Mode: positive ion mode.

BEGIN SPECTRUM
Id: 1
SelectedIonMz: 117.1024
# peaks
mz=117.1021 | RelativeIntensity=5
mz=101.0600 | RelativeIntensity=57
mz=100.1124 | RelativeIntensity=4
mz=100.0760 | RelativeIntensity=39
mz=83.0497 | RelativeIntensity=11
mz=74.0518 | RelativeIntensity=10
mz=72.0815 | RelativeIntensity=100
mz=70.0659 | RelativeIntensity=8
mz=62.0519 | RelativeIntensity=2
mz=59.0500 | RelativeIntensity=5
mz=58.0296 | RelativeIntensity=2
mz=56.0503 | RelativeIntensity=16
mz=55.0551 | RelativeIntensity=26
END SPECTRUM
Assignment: Mass differences fit NH3 to 100.0760, CH3NO to 72.0815. Small ions: 100.0760 C5H10NO+, 72.0815 C4H10N+, 70.0659 C4H8N+, 56.0503 C3H6N+, 55.0551 C4H7+. Observed at 824 s. Collision energy 30.

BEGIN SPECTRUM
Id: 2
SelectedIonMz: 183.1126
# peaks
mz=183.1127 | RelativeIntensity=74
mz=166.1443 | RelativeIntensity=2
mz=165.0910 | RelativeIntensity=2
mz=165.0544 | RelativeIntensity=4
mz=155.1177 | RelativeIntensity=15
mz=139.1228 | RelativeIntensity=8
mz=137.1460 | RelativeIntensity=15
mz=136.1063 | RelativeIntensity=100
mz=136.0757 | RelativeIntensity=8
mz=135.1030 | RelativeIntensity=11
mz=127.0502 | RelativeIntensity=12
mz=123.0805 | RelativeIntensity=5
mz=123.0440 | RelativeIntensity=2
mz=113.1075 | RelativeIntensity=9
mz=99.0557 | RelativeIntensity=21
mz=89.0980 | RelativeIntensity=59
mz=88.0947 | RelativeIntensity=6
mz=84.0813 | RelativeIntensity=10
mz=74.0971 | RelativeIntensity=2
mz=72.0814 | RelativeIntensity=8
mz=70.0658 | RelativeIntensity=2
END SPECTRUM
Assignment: Ion formula C9H15N2O2+; adduct and structure open. This scan alone may not settle the call. The spectrum may be mixed. Observed at 824 s. Collision energy 30.

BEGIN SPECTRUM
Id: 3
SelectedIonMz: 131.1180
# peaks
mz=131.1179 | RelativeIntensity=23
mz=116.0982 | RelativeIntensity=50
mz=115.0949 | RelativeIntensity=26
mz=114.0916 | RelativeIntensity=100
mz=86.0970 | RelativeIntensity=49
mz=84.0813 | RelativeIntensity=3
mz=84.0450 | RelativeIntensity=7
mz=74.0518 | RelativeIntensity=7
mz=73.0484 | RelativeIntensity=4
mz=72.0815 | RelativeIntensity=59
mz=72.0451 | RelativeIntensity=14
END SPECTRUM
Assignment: Mass differences fit NH3 to 114.0916, CH3NO to 86.0970, C3H9N to 72.0451. Small ions: 114.0916 C6H12NO+, 86.0970 C5H12N+, 72.0815 C4H10N+, 72.0451 C3H6NO+. Observed at 833 s. Collision energy 30.

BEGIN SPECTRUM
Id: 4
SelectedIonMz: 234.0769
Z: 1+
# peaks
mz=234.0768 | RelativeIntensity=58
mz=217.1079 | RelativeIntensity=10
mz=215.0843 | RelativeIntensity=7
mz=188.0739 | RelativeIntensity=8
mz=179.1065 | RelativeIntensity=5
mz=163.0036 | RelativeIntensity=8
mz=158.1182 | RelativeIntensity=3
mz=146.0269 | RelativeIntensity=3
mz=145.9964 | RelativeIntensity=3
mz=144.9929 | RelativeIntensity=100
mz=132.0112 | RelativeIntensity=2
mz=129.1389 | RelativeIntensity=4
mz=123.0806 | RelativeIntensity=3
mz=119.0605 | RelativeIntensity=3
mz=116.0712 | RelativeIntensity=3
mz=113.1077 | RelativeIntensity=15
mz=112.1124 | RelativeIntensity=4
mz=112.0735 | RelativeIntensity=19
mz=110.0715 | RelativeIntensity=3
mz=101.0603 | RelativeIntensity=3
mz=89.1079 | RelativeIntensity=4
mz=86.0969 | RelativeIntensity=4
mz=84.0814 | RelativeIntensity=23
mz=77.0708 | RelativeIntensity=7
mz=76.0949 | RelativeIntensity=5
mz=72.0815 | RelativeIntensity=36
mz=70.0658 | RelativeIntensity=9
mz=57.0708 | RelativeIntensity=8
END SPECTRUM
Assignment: Tentative composition C7H17NNaO4S+. This ion alone may not settle the call. Observed at 838 s. Collision energy 30.
Peaks:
  234.0768 precursor
  163.0036 C3H8NaO4S+ (C4H9N lost)
  144.9929 C3H6NaO3S+ (C4H11NO lost)
  112.1124 C7H14N+
  112.0735 C4H11NNaO+
  84.0814 C5H10N+
  72.0815 C4H10N+
  70.0658 C4H8N+
  57.0708 C4H9+

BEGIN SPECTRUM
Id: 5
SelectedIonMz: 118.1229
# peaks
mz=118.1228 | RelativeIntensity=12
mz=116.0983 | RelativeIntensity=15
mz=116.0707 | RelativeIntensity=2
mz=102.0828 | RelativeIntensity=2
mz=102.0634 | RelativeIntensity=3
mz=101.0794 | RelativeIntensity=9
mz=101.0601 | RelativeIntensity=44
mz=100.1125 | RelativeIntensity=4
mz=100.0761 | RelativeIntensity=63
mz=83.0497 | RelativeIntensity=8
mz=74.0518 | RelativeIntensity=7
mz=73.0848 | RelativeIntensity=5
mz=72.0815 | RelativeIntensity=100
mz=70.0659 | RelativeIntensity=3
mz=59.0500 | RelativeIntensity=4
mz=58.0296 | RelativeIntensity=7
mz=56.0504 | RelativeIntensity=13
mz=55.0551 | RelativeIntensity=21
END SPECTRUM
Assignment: C6H16NO+; most likely C6H15NO as [M+H]+. No structure assigned. The spectrum may be mixed. Observed at 840 s. Collision energy 30.
Peaks:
  118.1228 precursor
  100.1125 C6H14N+ (H2O lost)
  72.0815 C4H10N+ (C2H6O lost)
  56.0504 C3H6N+ (C3H10O lost)
  55.0551 C4H7+ (C2H9NO lost)
Structure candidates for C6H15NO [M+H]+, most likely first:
  0.18 N,N-Diethylethanolamine, CCN(CC)CCO
  0.82 other

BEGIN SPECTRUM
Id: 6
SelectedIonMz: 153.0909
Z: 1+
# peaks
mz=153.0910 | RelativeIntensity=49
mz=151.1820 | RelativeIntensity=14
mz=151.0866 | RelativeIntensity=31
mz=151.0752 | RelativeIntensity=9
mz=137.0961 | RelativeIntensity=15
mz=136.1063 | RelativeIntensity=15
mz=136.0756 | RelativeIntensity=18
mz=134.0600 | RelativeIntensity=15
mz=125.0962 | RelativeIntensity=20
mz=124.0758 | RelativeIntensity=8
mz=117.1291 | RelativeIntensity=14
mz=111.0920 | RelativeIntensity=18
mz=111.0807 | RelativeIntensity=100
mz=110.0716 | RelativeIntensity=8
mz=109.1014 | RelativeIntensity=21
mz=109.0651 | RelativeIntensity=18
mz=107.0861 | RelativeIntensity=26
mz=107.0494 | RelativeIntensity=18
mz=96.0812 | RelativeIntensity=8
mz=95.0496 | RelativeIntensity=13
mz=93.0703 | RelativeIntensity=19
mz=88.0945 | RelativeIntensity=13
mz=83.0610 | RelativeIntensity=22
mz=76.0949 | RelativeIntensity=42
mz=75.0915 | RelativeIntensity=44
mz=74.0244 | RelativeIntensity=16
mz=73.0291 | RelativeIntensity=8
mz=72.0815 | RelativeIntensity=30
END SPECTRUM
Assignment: Ion formula C9H13O2+; adduct and structure open. Observed at 841 s. Collision energy 30.

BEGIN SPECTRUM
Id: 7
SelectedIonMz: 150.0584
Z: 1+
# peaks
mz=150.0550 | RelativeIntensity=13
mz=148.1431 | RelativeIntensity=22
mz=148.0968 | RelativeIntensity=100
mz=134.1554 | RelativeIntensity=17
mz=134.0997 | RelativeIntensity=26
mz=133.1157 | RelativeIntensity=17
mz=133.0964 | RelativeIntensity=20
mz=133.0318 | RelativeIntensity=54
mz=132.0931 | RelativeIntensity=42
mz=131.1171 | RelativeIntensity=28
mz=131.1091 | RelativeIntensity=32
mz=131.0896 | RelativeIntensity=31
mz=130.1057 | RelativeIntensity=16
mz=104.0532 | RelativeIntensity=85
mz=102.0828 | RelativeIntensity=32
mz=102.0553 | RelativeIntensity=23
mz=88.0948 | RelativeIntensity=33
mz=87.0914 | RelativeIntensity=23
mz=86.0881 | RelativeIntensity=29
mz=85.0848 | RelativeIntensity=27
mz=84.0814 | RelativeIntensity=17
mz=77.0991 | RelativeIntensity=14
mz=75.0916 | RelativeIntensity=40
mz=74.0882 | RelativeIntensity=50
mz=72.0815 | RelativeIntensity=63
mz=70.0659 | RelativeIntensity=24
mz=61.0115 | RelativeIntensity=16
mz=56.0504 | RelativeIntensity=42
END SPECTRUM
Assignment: Ion formula C5H12NO2S+; adduct and structure open. Much of the strong signal is not assigned to this ion. The spectrum may be mixed. Observed at 854 s. Collision energy 30.

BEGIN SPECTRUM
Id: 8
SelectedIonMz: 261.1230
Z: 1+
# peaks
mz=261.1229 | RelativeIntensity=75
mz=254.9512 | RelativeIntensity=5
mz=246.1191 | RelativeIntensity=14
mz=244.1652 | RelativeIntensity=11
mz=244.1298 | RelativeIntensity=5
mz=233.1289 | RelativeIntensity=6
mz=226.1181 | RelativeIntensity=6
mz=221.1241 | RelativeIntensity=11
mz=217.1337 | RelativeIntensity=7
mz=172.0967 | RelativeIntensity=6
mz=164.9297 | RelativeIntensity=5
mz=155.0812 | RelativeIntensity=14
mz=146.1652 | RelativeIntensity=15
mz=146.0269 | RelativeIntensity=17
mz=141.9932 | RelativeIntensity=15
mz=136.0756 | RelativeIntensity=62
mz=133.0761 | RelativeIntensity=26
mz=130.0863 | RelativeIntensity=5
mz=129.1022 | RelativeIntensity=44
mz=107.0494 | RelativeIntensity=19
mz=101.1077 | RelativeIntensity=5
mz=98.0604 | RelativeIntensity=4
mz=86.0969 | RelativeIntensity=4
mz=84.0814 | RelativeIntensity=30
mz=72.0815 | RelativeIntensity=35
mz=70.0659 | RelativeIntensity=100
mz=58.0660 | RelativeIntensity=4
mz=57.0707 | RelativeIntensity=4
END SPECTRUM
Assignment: Tentatively cyclo(tyrosyl-prolyl), O=C1NC(Cc2ccc(O)cc2)C(=O)N2CCCC12 or a related isomer (C14H16N2O3, [M+H]+). Class: Carboxylic acids and derivatives. Observed at 857 s. Collision energy 30.
Peaks:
  261.1229 precursor
  233.1289 C13H17N2O2+ (CO lost)
  217.1337 C13H17N2O+ (CO2 lost)
  172.0967 C8H14NO3+ (C6H3N lost)
  155.0812 C7H11N2O2+
  136.0756 C8H10NO+
  133.0761 C8H9N2+
  130.0863 C6H12NO2+
  129.1022 C6H13N2O+
  107.0494 C7H7O+
  98.0604 C5H8NO+
  84.0814 C5H10N+
  72.0815 C4H10N+
  70.0659 C4H8N+
  58.0660 C3H8N+
  57.0707 C4H9+
Structure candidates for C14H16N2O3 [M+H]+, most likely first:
  0.61 cyclo(tyrosyl-prolyl), O=C1NC(Cc2ccc(O)cc2)C(=O)N2CCCC12
  0.39 other

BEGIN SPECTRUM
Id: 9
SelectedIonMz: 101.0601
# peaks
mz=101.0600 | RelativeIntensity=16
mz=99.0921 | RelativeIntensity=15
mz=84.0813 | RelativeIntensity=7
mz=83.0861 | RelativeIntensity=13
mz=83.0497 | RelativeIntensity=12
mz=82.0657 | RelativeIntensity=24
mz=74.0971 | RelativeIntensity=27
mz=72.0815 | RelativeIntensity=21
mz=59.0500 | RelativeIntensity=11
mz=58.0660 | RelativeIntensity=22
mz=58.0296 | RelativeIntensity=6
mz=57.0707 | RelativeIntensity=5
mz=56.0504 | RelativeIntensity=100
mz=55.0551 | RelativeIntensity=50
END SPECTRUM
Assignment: C5H9O2+; most likely C5H8O2 as [M+H]+. No structure assigned. Observed at 859 s. Collision energy 30.

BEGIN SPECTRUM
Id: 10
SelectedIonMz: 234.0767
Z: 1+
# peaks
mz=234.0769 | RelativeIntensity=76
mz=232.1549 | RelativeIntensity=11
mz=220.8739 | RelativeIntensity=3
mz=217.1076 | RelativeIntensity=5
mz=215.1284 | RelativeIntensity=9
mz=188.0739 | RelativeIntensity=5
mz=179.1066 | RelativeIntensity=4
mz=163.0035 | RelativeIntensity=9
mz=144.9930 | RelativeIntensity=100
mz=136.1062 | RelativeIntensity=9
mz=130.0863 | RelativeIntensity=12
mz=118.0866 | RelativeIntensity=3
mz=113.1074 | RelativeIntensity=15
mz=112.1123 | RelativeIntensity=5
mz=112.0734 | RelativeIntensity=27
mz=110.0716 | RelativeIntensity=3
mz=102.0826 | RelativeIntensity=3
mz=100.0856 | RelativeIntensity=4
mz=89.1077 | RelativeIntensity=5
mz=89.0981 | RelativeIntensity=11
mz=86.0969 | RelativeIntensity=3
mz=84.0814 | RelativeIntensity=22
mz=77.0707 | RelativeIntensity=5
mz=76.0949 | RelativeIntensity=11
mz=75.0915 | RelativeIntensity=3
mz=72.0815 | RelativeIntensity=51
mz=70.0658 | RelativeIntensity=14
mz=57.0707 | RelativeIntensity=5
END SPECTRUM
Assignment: C7H17NNaO4S+; most likely C7H17NO4S as [M+Na]+. No structure assigned. This scan alone may not settle the call. Observed at 864 s. Collision energy 30.
Peaks:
  234.0769 precursor
  163.0035 C3H8NaO4S+ (C4H9N lost)
  144.9930 C3H6NaO3S+ (C4H11NO lost)
  130.0863 C6H12NO2+
  112.1123 C7H14N+
  112.0734 C4H11NNaO+
  84.0814 C5H10N+
  72.0815 C4H10N+
  70.0658 C4H8N+
  57.0707 C4H9+
Structure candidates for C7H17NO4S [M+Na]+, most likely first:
  0.36 C[N+](C)(CCO)CCCS(=O)(=O)[O-]
  0.04 CCN(CCO)CCCS(=O)(=O)O (in silico)
  0.60 other

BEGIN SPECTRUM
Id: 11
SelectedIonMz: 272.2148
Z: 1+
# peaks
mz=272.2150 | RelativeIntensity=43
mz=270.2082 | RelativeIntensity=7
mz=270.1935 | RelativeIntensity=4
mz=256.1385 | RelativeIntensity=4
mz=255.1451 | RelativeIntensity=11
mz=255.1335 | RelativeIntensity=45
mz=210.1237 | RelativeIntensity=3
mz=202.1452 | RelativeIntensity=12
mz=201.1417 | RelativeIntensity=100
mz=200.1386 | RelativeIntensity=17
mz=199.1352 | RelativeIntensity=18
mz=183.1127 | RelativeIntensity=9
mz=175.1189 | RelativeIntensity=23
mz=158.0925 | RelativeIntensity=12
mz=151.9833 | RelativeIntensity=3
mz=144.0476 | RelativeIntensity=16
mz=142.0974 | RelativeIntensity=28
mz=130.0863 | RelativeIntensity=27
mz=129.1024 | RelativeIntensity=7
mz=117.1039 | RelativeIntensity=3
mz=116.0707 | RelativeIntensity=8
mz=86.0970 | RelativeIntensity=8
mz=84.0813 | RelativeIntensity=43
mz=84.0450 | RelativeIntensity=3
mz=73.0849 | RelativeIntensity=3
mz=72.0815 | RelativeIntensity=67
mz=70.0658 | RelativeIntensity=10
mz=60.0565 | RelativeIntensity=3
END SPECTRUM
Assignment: Small ions: 86.0970 C5H12N+, 84.0813 C5H10N+, 72.0815 C4H10N+, 70.0658 C4H8N+. Observed at 864 s. Collision energy 30.

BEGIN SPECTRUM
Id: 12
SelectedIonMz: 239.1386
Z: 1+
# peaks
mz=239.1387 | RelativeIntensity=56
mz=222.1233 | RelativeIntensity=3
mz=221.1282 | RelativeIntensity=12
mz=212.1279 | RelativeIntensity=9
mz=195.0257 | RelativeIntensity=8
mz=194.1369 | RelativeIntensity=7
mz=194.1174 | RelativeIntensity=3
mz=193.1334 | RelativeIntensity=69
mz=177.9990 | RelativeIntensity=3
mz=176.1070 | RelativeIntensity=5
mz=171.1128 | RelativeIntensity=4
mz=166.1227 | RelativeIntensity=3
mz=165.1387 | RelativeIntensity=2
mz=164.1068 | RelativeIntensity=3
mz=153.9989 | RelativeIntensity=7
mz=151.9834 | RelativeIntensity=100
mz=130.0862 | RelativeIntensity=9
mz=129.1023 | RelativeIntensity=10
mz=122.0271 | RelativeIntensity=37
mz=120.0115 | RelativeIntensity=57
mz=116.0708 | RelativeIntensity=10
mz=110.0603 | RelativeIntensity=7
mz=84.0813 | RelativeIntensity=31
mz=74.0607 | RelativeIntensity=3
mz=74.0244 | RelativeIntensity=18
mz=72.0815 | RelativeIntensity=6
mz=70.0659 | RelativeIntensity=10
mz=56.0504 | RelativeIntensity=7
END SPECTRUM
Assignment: Ion formula C12H19N2O3+; adduct and structure open. This scan alone may not settle the call. Observed at 884 s. Collision energy 30.

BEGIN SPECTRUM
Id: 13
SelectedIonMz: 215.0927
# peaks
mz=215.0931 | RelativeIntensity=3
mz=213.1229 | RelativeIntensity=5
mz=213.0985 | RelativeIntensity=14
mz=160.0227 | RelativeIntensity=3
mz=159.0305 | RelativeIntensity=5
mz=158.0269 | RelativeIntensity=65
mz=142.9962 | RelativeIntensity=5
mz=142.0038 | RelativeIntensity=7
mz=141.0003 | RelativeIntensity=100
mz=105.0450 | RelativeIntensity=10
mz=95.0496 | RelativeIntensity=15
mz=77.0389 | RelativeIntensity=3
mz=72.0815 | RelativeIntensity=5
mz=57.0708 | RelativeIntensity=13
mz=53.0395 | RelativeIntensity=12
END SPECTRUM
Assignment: Mass differences fit C6H10O5 to 53.0395. Small ions: 105.0450 C6H5N2+, 95.0496 C6H7O+, 57.0708 C4H9+, 53.0395 C4H5+. Observed at 887 s. Collision energy 30.

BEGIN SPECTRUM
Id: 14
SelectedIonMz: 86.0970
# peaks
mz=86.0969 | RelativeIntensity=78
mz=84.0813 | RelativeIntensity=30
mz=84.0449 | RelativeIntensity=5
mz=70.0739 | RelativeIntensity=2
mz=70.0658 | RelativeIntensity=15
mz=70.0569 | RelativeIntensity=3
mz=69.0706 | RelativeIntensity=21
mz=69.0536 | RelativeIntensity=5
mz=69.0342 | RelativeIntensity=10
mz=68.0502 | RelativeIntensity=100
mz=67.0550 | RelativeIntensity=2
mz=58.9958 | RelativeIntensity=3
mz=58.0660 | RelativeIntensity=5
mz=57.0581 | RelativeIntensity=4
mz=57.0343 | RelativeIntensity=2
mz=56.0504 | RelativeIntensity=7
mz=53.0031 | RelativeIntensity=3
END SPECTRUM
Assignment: C5H12N+; most likely C5H11N as [M+H]+. No structure assigned. Observed at 889 s. Collision energy 30.

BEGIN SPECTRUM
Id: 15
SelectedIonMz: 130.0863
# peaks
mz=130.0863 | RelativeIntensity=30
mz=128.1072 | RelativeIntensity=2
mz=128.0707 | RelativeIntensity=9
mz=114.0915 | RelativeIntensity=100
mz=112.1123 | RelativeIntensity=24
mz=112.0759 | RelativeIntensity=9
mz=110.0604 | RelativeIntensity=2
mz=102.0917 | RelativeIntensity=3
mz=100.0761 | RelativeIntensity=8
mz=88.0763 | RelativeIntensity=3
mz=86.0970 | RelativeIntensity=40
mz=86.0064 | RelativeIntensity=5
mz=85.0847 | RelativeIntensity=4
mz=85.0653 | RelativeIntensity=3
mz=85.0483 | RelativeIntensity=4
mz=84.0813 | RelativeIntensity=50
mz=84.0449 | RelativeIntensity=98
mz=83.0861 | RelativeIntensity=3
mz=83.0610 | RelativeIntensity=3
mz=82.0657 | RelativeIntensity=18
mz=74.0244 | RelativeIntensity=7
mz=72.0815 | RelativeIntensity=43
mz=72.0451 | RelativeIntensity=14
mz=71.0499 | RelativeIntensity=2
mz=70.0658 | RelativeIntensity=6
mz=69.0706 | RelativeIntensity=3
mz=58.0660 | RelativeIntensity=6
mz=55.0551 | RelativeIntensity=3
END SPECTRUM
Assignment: C6H12NO2+; most likely C6H11NO2 as [M+H]+. No structure assigned. The spectrum may be mixed. Observed at 889 s. Collision energy 30.
Peaks:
  130.0863 precursor
  112.0759 C6H10NO+ (H2O lost)
  100.0761 C5H10NO+ (CH2O lost)
  86.0970 C5H12N+ (CO2 lost)
  84.0813 C5H10N+ (CH2O2 lost)
  84.0449 C4H6NO+ (C2H6O lost)
  82.0657 C5H8N+ (CH4O2 lost)
  74.0244 C2H4NO2+ (C4H8 lost)
  72.0815 C4H10N+ (C2H2O2 lost)
  72.0451 C3H6NO+ (C3H6O lost)
  70.0658 C4H8N+ (C2H4O2 lost)
  58.0660 C3H8N+ (C3H4O2 lost)

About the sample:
Species: Mus musculus gut microbiota
Acquired on: Thermo Q Exactive Orbitrap
Sample: treatment: 13C-inulin; dose: 4 g/L; material: culture medium of fecal microbiota; method: HILIC positive mode; time: 24 h; matrix: Media
Project: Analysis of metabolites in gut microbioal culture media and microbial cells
